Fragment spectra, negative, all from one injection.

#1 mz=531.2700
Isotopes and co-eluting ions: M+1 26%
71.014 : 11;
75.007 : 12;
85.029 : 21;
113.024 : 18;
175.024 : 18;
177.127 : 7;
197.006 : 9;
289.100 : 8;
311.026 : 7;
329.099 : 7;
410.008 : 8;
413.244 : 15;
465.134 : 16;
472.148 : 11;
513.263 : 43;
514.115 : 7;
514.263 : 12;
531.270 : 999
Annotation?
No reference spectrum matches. No formula scored well. Losses from the precursor: H2O to 513.263. Elutes at 365 s. Energy setting: 15.

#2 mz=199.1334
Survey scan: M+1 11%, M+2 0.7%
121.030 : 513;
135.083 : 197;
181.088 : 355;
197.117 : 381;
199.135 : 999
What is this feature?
Best ion formula, uncertain: C11H19O3-. Elutes at 316 s. Energy setting: 15.

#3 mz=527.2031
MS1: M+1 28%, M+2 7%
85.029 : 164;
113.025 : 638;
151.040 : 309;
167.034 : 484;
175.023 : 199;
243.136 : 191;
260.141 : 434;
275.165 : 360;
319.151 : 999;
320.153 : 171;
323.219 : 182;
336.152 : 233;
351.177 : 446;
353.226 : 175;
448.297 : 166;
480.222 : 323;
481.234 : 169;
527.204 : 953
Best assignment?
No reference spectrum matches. No formula scored well. Elutes at 397 s. Energy setting: 15.

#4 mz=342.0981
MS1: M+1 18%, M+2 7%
79.957 : 49;
122.038 : 35;
135.045 : 84 (C8H7O2-);
151.075 : 21;
173.060 : 22;
203.074 : 33;
206.094 : 26;
262.144 : 999 (C15H20NO3- (loss of SO3));
263.147 : 322;
263.322 : 33;
292.246 : 54;
342.099 : 344 (C15H20NO6S- precursor)
Which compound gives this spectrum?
Best ion formula, uncertain: C15H20NO6S-. Confidence 0.64. Elutes at 324 s. Energy setting: 15.
Candidates for C15H21NO6S [M-H]-, with the chance of each: O=C(CCCCc1ccc(O)c(OS(=O)(=O)O)c1)N1CCCC1 (in silico): 0.14 | other: 0.86

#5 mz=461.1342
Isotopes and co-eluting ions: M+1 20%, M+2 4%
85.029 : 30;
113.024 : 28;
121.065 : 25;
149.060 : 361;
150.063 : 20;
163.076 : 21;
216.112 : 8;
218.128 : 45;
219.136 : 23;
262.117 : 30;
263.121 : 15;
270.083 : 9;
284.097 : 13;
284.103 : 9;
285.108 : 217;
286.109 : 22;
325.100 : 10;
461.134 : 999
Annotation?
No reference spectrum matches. Ranked ion formulas (unconfirmed): C25H21N2O7- (93% of fragment height). Elutes at 344 s. Energy setting: 15.

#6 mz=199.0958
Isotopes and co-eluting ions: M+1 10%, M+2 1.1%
70.930 : 139;
97.111 : 130;
116.024 : 139;
123.081 : 389 (C8H11O- (loss of C2H4O3));
137.096 : 166;
139.112 : 999;
172.082 : 240
Annotation?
Ion C10H15O4-, likely [M-H]- of C10H16O4; structure open. A better scan would help confirm this. Confidence 0.90. Elutes at 365 s. Energy setting: 15.
Candidates for C10H16O4 [M-H]-, with the chance of each: 4-hex-5-enoxy-4-oxobutanoic acid, C=CCCCCOC(=O)CCC(=O)O (in silico): 0.09 | 4-cyclohexyloxy-4-oxobutanoic acid, O=C(O)CCC(=O)OC1CCCCC1: 0.03 | other: 0.88

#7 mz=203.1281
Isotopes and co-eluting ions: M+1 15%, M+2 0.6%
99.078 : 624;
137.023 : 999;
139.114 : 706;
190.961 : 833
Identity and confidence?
Ion C10H19O4-, likely [M-H]- of C10H20O4; structure open. Some main peaks are unassigned, so the spectrum may be mixed. Elutes at 340 s. Energy setting: 15.

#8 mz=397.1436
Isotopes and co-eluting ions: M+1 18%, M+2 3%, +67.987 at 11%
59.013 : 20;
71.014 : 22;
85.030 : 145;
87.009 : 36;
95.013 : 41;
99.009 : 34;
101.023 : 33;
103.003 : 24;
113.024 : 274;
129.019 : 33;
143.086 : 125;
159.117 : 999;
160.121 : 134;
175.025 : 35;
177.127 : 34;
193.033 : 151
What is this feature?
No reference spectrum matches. Ranked ion formulas (unconfirmed): C18H25N2O6S- (94% of fragment height). Elutes at 363 s. Energy setting: 15.

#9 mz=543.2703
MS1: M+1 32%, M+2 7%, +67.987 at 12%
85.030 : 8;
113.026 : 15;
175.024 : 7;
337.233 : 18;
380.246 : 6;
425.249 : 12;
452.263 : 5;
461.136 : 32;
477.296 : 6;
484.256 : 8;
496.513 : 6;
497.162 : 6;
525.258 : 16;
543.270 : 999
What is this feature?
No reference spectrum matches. No formula scored well. Losses from the precursor: H2O to 525.258. Elutes at 344 s. Energy setting: 15.

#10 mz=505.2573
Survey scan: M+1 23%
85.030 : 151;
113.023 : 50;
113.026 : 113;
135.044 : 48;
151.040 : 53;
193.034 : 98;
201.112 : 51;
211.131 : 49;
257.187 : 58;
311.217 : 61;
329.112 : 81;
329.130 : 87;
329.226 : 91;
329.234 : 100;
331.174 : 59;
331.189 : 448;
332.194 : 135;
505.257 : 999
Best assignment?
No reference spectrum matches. No formula scored well. Losses from the precursor: C6H8O6 to 329.226. Elutes at 402 s. Energy setting: 15.

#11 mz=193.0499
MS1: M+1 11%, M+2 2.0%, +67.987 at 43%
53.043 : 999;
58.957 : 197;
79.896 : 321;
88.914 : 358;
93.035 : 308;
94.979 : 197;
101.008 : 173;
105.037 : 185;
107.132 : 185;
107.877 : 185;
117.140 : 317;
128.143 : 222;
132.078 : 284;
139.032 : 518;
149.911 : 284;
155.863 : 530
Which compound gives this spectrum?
Best ion formula, uncertain: C10H9O4-. A better scan would help confirm this. Some main peaks are unassigned, so the spectrum may be mixed. Elutes at 338 s. Energy setting: 15.

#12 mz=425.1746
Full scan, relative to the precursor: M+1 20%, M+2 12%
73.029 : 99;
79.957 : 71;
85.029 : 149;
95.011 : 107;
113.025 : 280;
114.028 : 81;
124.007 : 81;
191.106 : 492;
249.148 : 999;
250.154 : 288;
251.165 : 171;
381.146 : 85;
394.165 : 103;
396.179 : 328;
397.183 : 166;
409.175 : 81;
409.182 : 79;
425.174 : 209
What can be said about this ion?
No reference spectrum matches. No formula scored well. Losses from the precursor: CO to 397.183. Elutes at 381 s. Energy setting: 15.

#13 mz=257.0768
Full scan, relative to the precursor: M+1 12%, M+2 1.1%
143.086 : 54;
145.101 : 101;
179.071 : 20;
185.055 : 24;
187.074 : 39;
189.091 : 999;
190.095 : 159;
191.105 : 56;
209.057 : 130 (C12H10NaO2- (loss of CH4O2));
211.072 : 149;
212.076 : 23;
213.088 : 245;
213.148 : 51;
214.092 : 57;
229.084 : 41 (C12H14NaO3- (loss of CO))
Which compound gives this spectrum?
Best ion formula, uncertain: C13H14NaO4-. This ion alone may not settle the call. Confidence 0.66. Elutes at 386 s. Energy setting: 15.

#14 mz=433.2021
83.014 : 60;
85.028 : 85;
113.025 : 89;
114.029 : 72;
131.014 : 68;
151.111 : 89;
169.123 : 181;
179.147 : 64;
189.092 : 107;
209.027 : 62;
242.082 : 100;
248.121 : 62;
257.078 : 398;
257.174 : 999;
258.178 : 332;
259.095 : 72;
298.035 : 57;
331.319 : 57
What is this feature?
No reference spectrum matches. No formula scored well. The spectrum may be mixed. Elutes at 317 s. Energy setting: 15.

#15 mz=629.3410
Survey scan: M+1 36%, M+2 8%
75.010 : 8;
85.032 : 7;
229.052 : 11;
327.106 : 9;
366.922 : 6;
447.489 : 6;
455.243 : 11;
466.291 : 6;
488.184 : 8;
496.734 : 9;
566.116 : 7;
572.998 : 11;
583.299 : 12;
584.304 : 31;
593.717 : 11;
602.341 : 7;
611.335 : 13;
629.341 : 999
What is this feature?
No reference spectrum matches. No formula scored well. Losses from the precursor: H2O to 611.335, C2H6O to 583.299. Elutes at 397 s. Energy setting: 15.

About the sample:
Instrument: Waters SYNAPT G2-S
